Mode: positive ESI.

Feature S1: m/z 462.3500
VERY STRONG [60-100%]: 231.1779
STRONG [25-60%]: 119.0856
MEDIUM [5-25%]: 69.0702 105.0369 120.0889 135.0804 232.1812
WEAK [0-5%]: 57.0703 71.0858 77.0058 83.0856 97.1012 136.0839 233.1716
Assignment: By mass alone: 119.0856 C9H11+, 69.0702 C5H9+. RT = 233 s

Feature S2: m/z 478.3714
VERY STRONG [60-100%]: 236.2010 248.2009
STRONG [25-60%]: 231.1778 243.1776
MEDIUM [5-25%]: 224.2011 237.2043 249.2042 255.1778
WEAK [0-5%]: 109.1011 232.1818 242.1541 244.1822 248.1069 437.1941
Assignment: Candidate ion formulas, none certain: C29H52NO2S+ (88% of fragment height). RT = 235 s

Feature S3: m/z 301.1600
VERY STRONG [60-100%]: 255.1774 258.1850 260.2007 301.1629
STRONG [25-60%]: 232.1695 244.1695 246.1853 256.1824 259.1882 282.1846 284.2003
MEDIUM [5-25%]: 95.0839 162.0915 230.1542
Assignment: Not annotated. RT = 236 s

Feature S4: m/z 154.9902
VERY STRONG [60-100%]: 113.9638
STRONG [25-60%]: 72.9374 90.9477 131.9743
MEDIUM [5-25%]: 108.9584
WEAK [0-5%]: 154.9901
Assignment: Likely inorganic or metal-containing ion. RT = 238 s

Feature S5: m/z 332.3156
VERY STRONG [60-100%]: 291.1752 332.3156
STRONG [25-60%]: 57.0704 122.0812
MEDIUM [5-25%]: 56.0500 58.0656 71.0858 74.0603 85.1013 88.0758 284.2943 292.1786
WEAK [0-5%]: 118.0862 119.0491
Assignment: Best ion formula, uncertain: C19H42NO3+. A better scan would help confirm this. RT = 240 s.
Assigned peaks: 56.0500: C3H6N+ | 57.0704: C4H9+ | 58.0656: C3H8N+ | 71.0858: C5H11+ | 74.0603: C3H8NO+ | 85.1013: C6H13+ | 88.0758: C4H10NO+ | 118.0862: C5H12NO2+ | 122.0812: C4H12NO3+ | 284.2943: C18H38NO+ | 332.3156: C19H42NO3+ precursor

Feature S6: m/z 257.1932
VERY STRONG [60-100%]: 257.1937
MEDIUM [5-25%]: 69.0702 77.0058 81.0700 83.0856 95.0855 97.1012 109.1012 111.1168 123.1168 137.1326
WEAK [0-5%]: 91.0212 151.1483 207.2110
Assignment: Candidate ion formulas, none certain: C15H29OS+ (100% of fragment height). Assuming C15H29OS+: peaks explained: 207.2110 C15H27+, 151.1483 C11H19+, 137.1326 C10H17+, 123.1168 C9H15+, 111.1168 C8H15+, 109.1012 C8H13+, 97.1012 C7H13+, 95.0855 C7H11+, 91.0212 C3H7OS+, 83.0856 C6H11+, 81.0700 C6H9+, 77.0058 C2H5OS+, 69.0702 C5H9+. RT = 242 s

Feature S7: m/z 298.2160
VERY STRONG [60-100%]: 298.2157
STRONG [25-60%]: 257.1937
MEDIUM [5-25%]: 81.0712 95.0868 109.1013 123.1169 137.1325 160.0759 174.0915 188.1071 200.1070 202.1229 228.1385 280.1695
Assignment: C20H28NO+; most likely C20H27NO as [M+H]+. No structure assigned. RT = 243 s.
Assigned peaks: 95.0868: C7H11+ | 109.1013: C8H13+ | 123.1169: C9H15+ | 137.1325: C10H17+ | 160.0759: C10H10NO+ | 174.0915: C11H12NO+ | 188.1071: C12H14NO+ | 200.1070: C13H14NO+ | 202.1229: C13H16NO+ | 228.1385: C15H18NO+ | 298.2157: C20H28NO+ precursor

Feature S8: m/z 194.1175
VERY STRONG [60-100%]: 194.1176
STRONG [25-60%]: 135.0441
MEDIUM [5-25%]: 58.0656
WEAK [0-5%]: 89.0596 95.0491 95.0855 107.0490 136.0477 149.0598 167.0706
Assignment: C11H16NO2+; most likely C11H16NO2 as [M]+. No structure assigned. RT = 244 s.
Possible structures for C11H16NO2 [M]+ (probability): (4-carboxyphenyl)methyl-trimethylazanium, C[N+](C)(C)Cc1ccc(C(=O)O)cc1 0.57 | (3-carboxyphenyl)methyl-trimethylazanium, C[N+](C)(C)Cc1cccc(C(=O)O)c1 0.06 | not listed 0.37
Assigned peaks: 58.0656: C3H8N+ | 107.0490: C7H7O+ | 135.0441: C8H7O2+ | 194.1176: C11H16NO2+ precursor

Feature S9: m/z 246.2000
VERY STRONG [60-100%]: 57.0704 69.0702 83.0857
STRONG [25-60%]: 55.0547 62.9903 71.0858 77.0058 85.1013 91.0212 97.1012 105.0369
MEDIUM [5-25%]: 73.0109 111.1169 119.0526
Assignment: By mass alone: 111.1169 C8H15+, 97.1012 C7H13+, 85.1013 C6H13+, 83.0857 C6H11+, 71.0858 C5H11+, 69.0702 C5H9+, 57.0704 C4H9+, 55.0547 C4H7+. RT = 245 s

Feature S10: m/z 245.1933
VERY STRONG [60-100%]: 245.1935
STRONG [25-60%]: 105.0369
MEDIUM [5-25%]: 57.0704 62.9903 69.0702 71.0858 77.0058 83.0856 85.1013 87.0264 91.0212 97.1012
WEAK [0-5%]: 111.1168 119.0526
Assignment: C14H29OS+; most likely C14H28OS as [M+H]+. No structure assigned. RT = 245 s.
Assigned peaks: 57.0704: C4H9+ | 62.9903: CH3OS+ | 69.0702: C5H9+ | 71.0858: C5H11+ | 77.0058: C2H5OS+ | 83.0856: C6H11+ | 85.1013: C6H13+ | 87.0264: C4H7S+ | 91.0212: C3H7OS+ | 97.1012: C7H13+ | 105.0369: C4H9OS+ | 111.1168: C8H15+ | 119.0526: C5H11OS+ | 245.1935: C14H29OS+ precursor

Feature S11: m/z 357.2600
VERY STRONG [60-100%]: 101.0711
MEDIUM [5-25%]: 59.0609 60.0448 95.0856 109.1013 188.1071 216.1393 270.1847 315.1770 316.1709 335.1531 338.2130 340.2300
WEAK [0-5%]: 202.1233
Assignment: By mass alone: 109.1013 C8H13+, 101.0711 C4H9N2O+, 95.0856 C7H11+, 60.0448 C2H6NO+, 59.0609 C2H7N2+. Candidate ion formulas, none certain: C16H33N6O3+ (66% of fragment height). RT = 246 s

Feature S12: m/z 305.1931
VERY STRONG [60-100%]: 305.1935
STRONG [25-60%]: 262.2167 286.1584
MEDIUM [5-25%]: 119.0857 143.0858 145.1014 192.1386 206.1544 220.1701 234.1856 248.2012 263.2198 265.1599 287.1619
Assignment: By mass alone: 145.1014 C11H13+, 143.0858 C11H11+, 119.0857 C9H11+. RT = 246 s

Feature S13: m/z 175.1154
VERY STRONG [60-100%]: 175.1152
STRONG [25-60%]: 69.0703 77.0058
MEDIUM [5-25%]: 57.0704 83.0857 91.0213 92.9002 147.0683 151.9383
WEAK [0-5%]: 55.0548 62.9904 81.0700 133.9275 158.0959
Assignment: C9H19OS+; most likely C9H18OS as [M+H]+. No structure assigned. RT = 249 s.
Assigned peaks: 55.0548: C4H7+ | 57.0704: C4H9+ | 62.9904: CH3OS+ | 69.0703: C5H9+ | 77.0058: C2H5OS+ | 81.0700: C6H9+ | 83.0857: C6H11+ | 91.0213: C3H7OS+ | 175.1152: C9H19OS+ precursor

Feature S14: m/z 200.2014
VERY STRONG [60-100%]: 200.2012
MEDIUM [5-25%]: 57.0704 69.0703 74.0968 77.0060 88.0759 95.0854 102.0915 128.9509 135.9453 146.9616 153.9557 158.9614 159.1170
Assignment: Composition C12H26NO+; not identified further. RT = 251 s

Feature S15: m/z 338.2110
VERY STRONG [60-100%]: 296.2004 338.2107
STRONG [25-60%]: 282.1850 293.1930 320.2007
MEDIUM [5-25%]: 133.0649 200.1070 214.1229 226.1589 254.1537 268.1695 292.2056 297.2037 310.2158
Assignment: Best ion formula, uncertain: C22H28NO2+. RT = 252 s.
Assigned peaks: 133.0649: C9H9O+ | 200.1070: C13H14NO+ | 214.1229: C14H16NO+ | 226.1589: C16H20N+ | 254.1537: C17H20NO+ | 268.1695: C18H22NO+ | 282.1850: C19H24NO+ | 292.2056: C21H26N+ | 296.2004: C20H26NO+ | 310.2158: C21H28NO+ | 320.2007: C22H26NO+ | 338.2107: C22H28NO2+ precursor

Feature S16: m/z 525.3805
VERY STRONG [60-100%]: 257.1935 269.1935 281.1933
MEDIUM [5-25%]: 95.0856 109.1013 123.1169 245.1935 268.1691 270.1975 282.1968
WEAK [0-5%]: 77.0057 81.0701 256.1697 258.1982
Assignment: Composition C30H53O7+; not identified further. A better scan would help confirm this. Some main peaks are unassigned, so the spectrum may be mixed. RT = 252 s

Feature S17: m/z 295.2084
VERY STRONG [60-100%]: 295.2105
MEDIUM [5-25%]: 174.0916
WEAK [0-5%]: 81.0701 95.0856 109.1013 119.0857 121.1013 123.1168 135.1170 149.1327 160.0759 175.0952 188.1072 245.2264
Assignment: By mass alone: 149.1327 C11H17+, 135.1170 C10H15+, 123.1168 C9H15+, 121.1013 C9H13+, 119.0857 C9H11+, 109.1013 C8H13+, 95.0856 C7H11+, 81.0701 C6H9+. RT = 253 s

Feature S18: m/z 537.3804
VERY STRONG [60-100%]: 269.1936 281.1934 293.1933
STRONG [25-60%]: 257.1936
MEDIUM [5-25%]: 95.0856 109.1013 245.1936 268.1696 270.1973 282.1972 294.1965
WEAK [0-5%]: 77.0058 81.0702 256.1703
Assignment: The ion at 269.1936 would be the monomer if this is a proton-bound dimer. By mass alone: 109.1013 C8H13+, 95.0856 C7H11+. RT = 253 s

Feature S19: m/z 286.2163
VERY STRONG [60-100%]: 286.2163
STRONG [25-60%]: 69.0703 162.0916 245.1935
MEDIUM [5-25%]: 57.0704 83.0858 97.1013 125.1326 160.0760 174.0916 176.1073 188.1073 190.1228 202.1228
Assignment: Composition C19H28NO+; not identified further. RT = 254 s.
Assigned peaks: 57.0704: C4H9+ | 69.0703: C5H9+ | 83.0858: C6H11+ | 97.1013: C7H13+ | 125.1326: C9H17+ | 160.0760: C10H10NO+ | 162.0916: C10H12NO+ | 174.0916: C11H12NO+ | 176.1073: C11H14NO+ | 188.1073: C12H14NO+ | 190.1228: C12H16NO+ | 202.1228: C13H16NO+ | 286.2163: C19H28NO+ precursor

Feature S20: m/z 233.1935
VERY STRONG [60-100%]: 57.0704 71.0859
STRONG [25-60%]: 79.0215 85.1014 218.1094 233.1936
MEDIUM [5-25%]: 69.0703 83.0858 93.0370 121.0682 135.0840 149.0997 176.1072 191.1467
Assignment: C13H29OS+; most likely C13H28OS as [M+H]+. No structure assigned. A better scan would help confirm this. RT = 255 s.
Assigned peaks: 57.0704: C4H9+ | 69.0703: C5H9+ | 71.0859: C5H11+ | 79.0215: C2H7OS+ | 83.0858: C6H11+ | 85.1014: C6H13+ | 93.0370: C3H9OS+ | 121.0682: C5H13OS+ | 135.0840: C6H15OS+ | 149.0997: C7H17OS+ | 191.1467: C10H23OS+ | 233.1936: C13H29OS+ precursor

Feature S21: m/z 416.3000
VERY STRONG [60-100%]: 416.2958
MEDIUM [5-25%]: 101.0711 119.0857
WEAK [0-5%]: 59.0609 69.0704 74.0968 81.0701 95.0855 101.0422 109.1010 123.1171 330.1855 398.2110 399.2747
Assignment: Precursor loses NH3 to 399.2747. By mass alone: 123.1171 C9H15+, 119.0857 C9H11+, 109.1010 C8H13+, 101.0711 C4H9N2O+, 95.0855 C7H11+, 81.0701 C6H9+, 74.0968 C4H12N+, 69.0704 C5H9+, 59.0609 C2H7N2+. Candidate ion formulas, none certain: C21H39N5NaO2+ (86% of fragment height). RT = 257 s

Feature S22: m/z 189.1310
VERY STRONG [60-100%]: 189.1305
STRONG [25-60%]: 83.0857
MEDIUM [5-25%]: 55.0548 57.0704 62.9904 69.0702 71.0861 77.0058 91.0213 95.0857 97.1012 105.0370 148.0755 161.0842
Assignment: C10H21OS+; most likely C10H20OS as [M+H]+. No structure assigned. RT = 257 s.
Assigned peaks: 55.0548: C4H7+ | 57.0704: C4H9+ | 62.9904: CH3OS+ | 69.0702: C5H9+ | 71.0861: C5H11+ | 77.0058: C2H5OS+ | 83.0857: C6H11+ | 91.0213: C3H7OS+ | 95.0857: C7H11+ | 97.1012: C7H13+ | 105.0370: C4H9OS+ | 189.1305: C10H21OS+ precursor

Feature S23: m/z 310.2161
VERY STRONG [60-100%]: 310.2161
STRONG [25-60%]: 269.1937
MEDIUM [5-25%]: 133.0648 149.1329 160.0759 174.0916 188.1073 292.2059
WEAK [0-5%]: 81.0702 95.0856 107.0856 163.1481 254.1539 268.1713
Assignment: Best ion formula, uncertain: C21H28NO+. RT = 258 s.
Assigned peaks: 81.0702: C6H9+ | 95.0856: C7H11+ | 107.0856: C8H11+ | 133.0648: C9H9O+ | 149.1329: C11H17+ | 160.0759: C10H10NO+ | 163.1481: C12H19+ | 174.0916: C11H12NO+ | 188.1073: C12H14NO+ | 254.1539: C17H20NO+ | 268.1713: C18H22NO+ | 292.2059: C21H26N+ | 310.2161: C21H28NO+ precursor

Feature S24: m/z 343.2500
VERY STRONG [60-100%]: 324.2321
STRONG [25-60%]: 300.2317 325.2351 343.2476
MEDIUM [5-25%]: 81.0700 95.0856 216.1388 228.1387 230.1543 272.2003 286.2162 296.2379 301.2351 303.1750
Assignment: C19H35O5+; most likely C19H34O5 as [M+H]+. No structure assigned. A better scan would help confirm this. RT = 259 s.
Assigned peaks: 81.0700: C6H9+ | 95.0856: C7H11+ | 324.2321: C19H32O4+• | 343.2476: C19H35O5+ precursor

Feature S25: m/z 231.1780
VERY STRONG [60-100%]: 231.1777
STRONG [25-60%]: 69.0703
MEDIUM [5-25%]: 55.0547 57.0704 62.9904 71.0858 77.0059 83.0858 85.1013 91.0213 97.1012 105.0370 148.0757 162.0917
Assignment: C13H27OS+; most likely C13H26OS as [M+H]+. No structure assigned. RT = 260 s.
Possible structures for C13H26OS [M+H]+ (probability): 1-sulfinyltridecane, CCCCCCCCCCCCC=S=O 0.10 | not listed 0.90
Assigned peaks: 55.0547: C4H7+ | 57.0704: C4H9+ | 62.9904: CH3OS+ | 69.0703: C5H9+ | 71.0858: C5H11+ | 77.0059: C2H5OS+ | 83.0858: C6H11+ | 85.1013: C6H13+ | 91.0213: C3H7OS+ | 97.1012: C7H13+ | 105.0370: C4H9OS+ | 231.1777: C13H27OS+ precursor

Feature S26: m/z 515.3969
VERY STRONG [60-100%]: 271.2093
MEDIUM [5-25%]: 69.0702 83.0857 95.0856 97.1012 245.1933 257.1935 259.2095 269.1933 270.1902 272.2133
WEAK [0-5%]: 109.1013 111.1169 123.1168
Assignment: By mass alone: 97.1012 C7H13+, 95.0856 C7H11+, 83.0857 C6H11+, 69.0702 C5H9+. RT = 260 s

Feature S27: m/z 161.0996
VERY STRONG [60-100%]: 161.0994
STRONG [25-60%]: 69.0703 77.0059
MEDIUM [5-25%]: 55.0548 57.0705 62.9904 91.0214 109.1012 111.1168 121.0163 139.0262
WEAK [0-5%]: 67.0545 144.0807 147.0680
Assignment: C8H17OS+; most likely C8H16OS as [M+H]+. No structure assigned. RT = 262 s.
Possible structures for C8H16OS [M+H]+ (probability): 1-sulfinyloctane, CCCCCCCC=S=O 0.22 | 3-butyl-1-oxido-2,3,4,5-tetrahydrothiophen-1-ium, CCCCC1CC[S+]([O-])C1 0.04 | 2,4,6-trimethylthiane 1-oxide, CC1CC(C)S(=O)C(C)C1 0.04 | not listed 0.70
Assigned peaks: 55.0548: C4H7+ | 57.0705: C4H9+ | 62.9904: CH3OS+ | 67.0545: C5H7+ | 69.0703: C5H9+ | 77.0059: C2H5OS+ | 91.0214: C3H7OS+ | 109.1012: C8H13+ | 111.1168: C8H15+ | 161.0994: C8H17OS+ precursor

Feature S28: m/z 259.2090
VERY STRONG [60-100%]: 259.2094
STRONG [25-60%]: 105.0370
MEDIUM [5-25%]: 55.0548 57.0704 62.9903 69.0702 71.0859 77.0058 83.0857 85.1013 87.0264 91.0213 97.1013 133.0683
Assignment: Best ion formula, uncertain: C15H31OS+. RT = 262 s.
Possible structures for C15H30OS [M+H]+ (probability): 1-sulfinylpentadecane, CCCCCCCCCCCCCCC=S=O 0.10 | not listed 0.90
Assigned peaks: 55.0548: C4H7+ | 57.0704: C4H9+ | 62.9903: CH3OS+ | 69.0702: C5H9+ | 71.0859: C5H11+ | 77.0058: C2H5OS+ | 83.0857: C6H11+ | 85.1013: C6H13+ | 87.0264: C4H7S+ | 91.0213: C3H7OS+ | 97.1013: C7H13+ | 105.0370: C4H9OS+ | 133.0683: C6H13OS+ | 259.2094: C15H31OS+ precursor

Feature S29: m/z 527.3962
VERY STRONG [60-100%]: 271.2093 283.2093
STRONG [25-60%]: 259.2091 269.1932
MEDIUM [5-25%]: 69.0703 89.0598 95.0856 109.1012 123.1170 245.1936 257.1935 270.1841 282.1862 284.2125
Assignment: By mass alone: 123.1170 C9H15+, 109.1012 C8H13+, 95.0856 C7H11+, 89.0598 C4H9O2+, 69.0703 C5H9+. RT = 263 s

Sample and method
Source given for the study: environmental samples
Acquired on: Q Exactive
Study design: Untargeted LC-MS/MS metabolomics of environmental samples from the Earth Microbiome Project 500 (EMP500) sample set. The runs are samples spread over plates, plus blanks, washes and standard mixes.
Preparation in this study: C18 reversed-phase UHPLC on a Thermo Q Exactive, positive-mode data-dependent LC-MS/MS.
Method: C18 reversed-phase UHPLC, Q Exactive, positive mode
Data set: EMP 500 Metabolomics
